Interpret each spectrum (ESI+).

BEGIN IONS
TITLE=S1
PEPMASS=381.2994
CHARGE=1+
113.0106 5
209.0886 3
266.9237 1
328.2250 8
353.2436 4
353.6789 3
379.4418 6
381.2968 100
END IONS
Ion formula probably C21H42NaO4+. This scan alone may not settle the call. RT 548 s.

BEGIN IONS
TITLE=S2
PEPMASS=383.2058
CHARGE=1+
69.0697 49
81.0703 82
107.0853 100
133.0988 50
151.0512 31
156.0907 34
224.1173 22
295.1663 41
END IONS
[M+Na]+ of C18H32O7; best candidate, uncertain: Tributyl citrate, CCCCOC(=O)CC(O)(CC(=O)OCCCC)C(=O)OCCCC. This scan alone may not settle the call. RT 470 s.
Annotated peaks: 107.0853 C8H11+; 81.0703 C6H9+; 69.0697 C5H9+
Candidates for C18H32O7 [M+Na]+, with the chance of each: Tributyl citrate, CCCCOC(=O)CC(O)(CC(=O)OCCCC)C(=O)OCCCC (0.52); none of these (0.48)

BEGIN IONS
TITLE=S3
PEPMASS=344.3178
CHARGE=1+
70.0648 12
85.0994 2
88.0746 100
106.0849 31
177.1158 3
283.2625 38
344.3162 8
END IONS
Tentatively N,N-bis(2-hydroxyethyl)hexadecanamide, CCCCCCCCCCCCCCCC(=O)N(CCO)CCO or a related isomer (C20H41NO3, [M+H]+). Class: Fatty Acyls. RT 450 s.
Annotated peaks: 344.3162 precursor; 283.2625 C18H35O2+; 106.0849 C4H12NO2+; 88.0746 C4H10NO+; 70.0648 C4H8N+
Candidates for C20H41NO3 [M+H]+, with the chance of each: N,N-bis(2-hydroxyethyl)hexadecanamide, CCCCCCCCCCCCCCCC(=O)N(CCO)CCO (0.65); 2-(2-hydroxyethylamino)ethyl hexadecanoate, CCCCCCCCCCCCCCCC(=O)OCCNCCO (in silico) (0.04); none of these (0.31)

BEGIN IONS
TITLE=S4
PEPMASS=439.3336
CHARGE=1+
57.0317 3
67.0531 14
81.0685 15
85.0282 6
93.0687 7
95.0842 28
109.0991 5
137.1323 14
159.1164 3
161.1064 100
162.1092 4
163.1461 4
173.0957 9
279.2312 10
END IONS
Ion formula probably C28H43N2O2+. RT 434 s.
Annotated peaks: 279.2312 C18H31O2+; 173.0957 C12H13O+; 163.1461 C12H19+; 161.1064 C10H13N2+; 137.1323 C10H17+; 95.0842 C7H11+; 93.0687 C7H9+; 85.0282 C4H5O2+; 81.0685 C6H9+; 67.0531 C5H7+

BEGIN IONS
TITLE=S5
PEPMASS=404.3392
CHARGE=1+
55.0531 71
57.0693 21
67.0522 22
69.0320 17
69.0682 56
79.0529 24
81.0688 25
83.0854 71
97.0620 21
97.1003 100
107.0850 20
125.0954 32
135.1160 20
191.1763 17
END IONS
Ion formula probably C22H46NO5+. RT 526 s.
Annotated peaks: 135.1160 C10H15+; 125.0954 C8H13O+; 107.0850 C8H11+; 97.1003 C7H13+; 83.0854 C6H11+; 81.0688 C6H9+; 79.0529 C6H7+; 69.0320 C4H5O+; 57.0693 C4H9+; 55.0531 C4H7+

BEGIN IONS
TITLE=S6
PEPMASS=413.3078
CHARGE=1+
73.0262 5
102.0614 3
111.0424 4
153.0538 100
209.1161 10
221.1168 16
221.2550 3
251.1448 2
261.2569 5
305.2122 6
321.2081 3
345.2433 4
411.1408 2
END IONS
Ion formula probably C27H41O3+. Class: Prenol lipids. RT 541 s.
Annotated peaks: 261.2569 C19H33+; 221.1168 C13H17O3+; 209.1161 C12H17O3+; 153.0538 C8H9O3+; 111.0424 C6H7O2+

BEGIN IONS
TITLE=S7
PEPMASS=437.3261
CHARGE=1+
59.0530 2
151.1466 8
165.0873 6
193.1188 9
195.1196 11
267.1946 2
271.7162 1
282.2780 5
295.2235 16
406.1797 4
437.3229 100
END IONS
Ion C24H46NaO5+, likely [M+Na]+ of C24H46O5; structure open. Class: Fatty Acyls. This ion alone may not settle the call. RT 559 s.
Annotated peaks: 437.3229 precursor; 267.1946 C16H27O3+; 193.1188 C10H18NaO2+; 165.0873 C8H14NaO2+; 151.1466 C11H19+

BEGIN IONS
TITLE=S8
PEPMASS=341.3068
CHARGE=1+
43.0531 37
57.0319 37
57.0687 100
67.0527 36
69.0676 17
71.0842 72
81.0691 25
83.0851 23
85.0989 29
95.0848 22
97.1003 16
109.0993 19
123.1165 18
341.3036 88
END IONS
Probably MG 18:0, C21H42O4, as [M+H-H2O]+. RT 549 s.
Annotated peaks: 341.3036 precursor; 123.1165 C9H15+; 97.1003 C7H13+; 95.0848 C7H11+; 83.0851 C6H11+; 81.0691 C6H9+; 71.0842 C5H11+; 67.0527 C5H7+; 57.0687 C4H9+; 43.0531 C3H7+

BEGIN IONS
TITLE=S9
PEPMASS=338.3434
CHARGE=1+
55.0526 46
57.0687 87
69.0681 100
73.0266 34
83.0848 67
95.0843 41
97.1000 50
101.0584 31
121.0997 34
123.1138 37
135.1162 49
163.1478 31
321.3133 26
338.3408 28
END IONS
Tentatively the lipid FA 22:1 amide (C22H43NO, [M+H]+). RT 574 s.
Annotated peaks: 338.3408 precursor; 321.3133 C22H41O+; 163.1478 C12H19+; 135.1162 C10H15+; 121.0997 C9H13+; 97.1000 C7H13+; 95.0843 C7H11+; 83.0848 C6H11+; 57.0687 C4H9+

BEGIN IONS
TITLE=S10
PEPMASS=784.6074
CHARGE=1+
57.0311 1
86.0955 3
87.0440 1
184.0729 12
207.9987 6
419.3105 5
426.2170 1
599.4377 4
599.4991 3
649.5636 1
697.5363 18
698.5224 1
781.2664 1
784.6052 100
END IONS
By mass alone: 87.0440 C4H7O2+, 86.0955 C5H12N+. No formula scored well. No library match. RT 497 s.

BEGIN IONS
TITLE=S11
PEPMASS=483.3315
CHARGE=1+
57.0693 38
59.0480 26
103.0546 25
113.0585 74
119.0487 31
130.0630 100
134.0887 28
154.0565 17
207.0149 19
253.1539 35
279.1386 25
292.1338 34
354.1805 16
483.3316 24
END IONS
By mass alone: 59.0480 C3H7O+, 57.0693 C4H9+. No formula scored well. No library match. RT 506 s.

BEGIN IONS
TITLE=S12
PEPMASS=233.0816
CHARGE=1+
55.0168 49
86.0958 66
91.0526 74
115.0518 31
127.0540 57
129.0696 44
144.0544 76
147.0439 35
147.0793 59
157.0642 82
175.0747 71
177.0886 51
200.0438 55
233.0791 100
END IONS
Neutral losses: C3H2O3 to 147.0793. By mass alone: 129.0696 C10H9+, 127.0540 C10H7+, 55.0168 C3H3O+. No formula scored well. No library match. RT 427 s.

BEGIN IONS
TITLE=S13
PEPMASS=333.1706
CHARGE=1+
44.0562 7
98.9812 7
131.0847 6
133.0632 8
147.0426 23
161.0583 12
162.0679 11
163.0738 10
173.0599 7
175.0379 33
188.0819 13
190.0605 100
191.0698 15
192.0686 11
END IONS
Ion formula probably C19H25O5+. RT 499 s.
Annotated peaks: 191.0698 C11H11O3+; 190.0605 C11H10O3+•; 188.0819 C12H12O2+•; 175.0379 C10H7O3+; 163.0738 C10H11O2+; 161.0583 C10H9O2+; 147.0426 C9H7O2+; 133.0632 C9H9O+; 131.0847 C10H11+

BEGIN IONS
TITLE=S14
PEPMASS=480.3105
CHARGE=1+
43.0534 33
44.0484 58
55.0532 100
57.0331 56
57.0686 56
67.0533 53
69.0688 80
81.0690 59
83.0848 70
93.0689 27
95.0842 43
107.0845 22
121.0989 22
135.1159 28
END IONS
Probably LPE 18:1, C23H46NO7P, as [M+H]+. RT 427 s.
Annotated peaks: 135.1159 C10H15+; 107.0845 C8H11+; 95.0842 C7H11+; 93.0689 C7H9+; 83.0848 C6H11+; 81.0690 C6H9+; 69.0688 C5H9+; 67.0533 C5H7+; 57.0686 C4H9+; 57.0331 C3H5O+; 55.0532 C4H7+; 44.0484 C2H6N+; 43.0534 C3H7+

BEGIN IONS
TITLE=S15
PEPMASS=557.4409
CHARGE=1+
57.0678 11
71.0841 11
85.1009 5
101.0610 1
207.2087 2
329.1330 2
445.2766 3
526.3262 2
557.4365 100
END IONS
By mass alone: 85.1009 C6H13+, 71.0841 C5H11+. No formula scored well. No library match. RT 575 s.

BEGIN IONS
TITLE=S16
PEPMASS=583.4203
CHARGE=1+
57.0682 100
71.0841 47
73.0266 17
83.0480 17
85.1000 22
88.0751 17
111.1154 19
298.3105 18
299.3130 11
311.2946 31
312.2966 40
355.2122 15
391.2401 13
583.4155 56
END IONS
By mass alone: 111.1154 C8H15+, 88.0751 C4H10NO+, 85.1000 C6H13+, 71.0841 C5H11+. No formula scored well. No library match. RT 567 s.

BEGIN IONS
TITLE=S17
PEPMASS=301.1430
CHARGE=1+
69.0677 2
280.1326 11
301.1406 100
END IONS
The ion is C16H22NaO4+. This scan alone may not settle the call. RT 476 s.

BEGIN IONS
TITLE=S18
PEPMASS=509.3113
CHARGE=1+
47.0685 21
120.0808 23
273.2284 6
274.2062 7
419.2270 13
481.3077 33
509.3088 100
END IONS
Ion formula probably C27H42N4NaO4+. This ion alone may not settle the call. RT 442 s.

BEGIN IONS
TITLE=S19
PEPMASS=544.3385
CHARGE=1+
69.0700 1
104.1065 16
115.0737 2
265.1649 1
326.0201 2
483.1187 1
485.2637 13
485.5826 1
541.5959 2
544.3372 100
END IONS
Ion C26H52NNaO7P+, likely [M+Na]+ of C26H52NO7P; structure open. RT 437 s.
Annotated peaks: 544.3372 precursor; 115.0737 C6H11O2+; 104.1065 C5H14NO+; 69.0700 C5H9+

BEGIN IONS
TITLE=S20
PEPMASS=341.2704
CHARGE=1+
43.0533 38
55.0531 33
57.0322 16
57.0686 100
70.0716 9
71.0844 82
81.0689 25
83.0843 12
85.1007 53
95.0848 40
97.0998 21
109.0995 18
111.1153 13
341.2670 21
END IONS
The ion is C20H37O4+. This scan alone may not settle the call. RT 544 s.
Annotated peaks: 341.2670 precursor; 111.1153 C8H15+; 109.0995 C8H13+; 97.0998 C7H13+; 95.0848 C7H11+; 85.1007 C6H13+; 83.0843 C6H11+; 81.0689 C6H9+; 71.0844 C5H11+; 57.0686 C4H9+; 57.0322 C3H5O+; 55.0531 C4H7+; 43.0533 C3H7+

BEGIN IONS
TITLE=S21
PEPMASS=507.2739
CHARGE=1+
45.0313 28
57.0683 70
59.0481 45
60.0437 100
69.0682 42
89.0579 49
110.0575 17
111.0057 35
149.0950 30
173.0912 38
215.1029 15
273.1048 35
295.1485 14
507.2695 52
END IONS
Ion formula probably C29H40NaO6+. This scan alone may not settle the call. Much of the strong signal is not assigned to this ion. RT 533 s.

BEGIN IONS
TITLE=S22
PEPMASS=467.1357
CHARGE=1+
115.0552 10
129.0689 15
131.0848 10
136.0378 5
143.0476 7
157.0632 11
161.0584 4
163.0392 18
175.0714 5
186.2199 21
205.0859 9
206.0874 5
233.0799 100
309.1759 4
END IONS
By mass alone: 131.0848 C10H11+, 129.0689 C10H9+. No formula scored well. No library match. RT 431 s.

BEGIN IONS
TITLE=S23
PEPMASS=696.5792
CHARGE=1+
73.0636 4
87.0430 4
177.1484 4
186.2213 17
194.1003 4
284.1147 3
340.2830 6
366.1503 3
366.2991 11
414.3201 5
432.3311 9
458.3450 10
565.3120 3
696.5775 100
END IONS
By mass alone: 87.0430 C4H7O2+. No formula scored well. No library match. RT 538 s.

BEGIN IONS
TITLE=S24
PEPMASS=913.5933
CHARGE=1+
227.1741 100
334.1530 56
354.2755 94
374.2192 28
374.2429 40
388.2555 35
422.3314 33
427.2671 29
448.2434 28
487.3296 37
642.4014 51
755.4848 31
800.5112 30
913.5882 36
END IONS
No formula scored well. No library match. RT 494 s.

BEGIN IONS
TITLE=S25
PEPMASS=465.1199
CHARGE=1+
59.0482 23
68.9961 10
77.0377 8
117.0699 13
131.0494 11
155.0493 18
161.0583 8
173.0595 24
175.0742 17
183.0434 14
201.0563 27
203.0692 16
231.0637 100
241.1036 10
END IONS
Ion formula probably C25H21O9+. RT 444 s.
Annotated peaks: 231.0637 C13H11O4+; 203.0692 C12H11O3+; 183.0434 C12H7O2+; 175.0742 C11H11O2+; 173.0595 C11H9O2+; 161.0583 C10H9O2+; 117.0699 C9H9+; 77.0377 C6H5+; 68.9961 C3HO2+; 59.0482 C3H7O+

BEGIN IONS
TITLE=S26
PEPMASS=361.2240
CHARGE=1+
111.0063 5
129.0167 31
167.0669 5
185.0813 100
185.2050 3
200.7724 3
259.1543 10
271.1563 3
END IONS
The ion is C18H33O7+. This scan alone may not settle the call. RT 467 s.

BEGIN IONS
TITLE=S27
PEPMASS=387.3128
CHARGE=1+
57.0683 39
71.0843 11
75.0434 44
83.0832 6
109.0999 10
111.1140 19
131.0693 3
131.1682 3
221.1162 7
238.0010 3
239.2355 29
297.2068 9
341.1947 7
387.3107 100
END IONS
By mass alone: 109.0999 C8H13+, 75.0434 C3H7O2+, 71.0843 C5H11+. No formula scored well. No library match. RT 491 s.

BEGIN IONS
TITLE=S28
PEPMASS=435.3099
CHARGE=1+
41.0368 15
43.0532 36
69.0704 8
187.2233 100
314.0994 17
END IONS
By mass alone: 69.0704 C5H9+, 43.0532 C3H7+. No formula scored well. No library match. RT 566 s.

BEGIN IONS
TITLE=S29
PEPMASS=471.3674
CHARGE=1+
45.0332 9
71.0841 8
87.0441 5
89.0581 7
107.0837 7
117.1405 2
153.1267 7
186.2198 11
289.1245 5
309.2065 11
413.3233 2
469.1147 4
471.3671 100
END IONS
By mass alone: 153.1267 C10H17O+, 89.0581 C4H9O2+, 87.0441 C4H7O2+, 71.0841 C5H11+, 45.0332 C2H5O+. Possible markers: 89.0581 (polyethylene glycol unit). No formula scored well. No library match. RT 532 s.

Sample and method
Sample origin: Aspergillus parvulus
Instrument: 6545 Q-TOF LC/MS
This injection: strain: IBT 22039; medium: potato dextrose agar; setting: agar plate screening
Title: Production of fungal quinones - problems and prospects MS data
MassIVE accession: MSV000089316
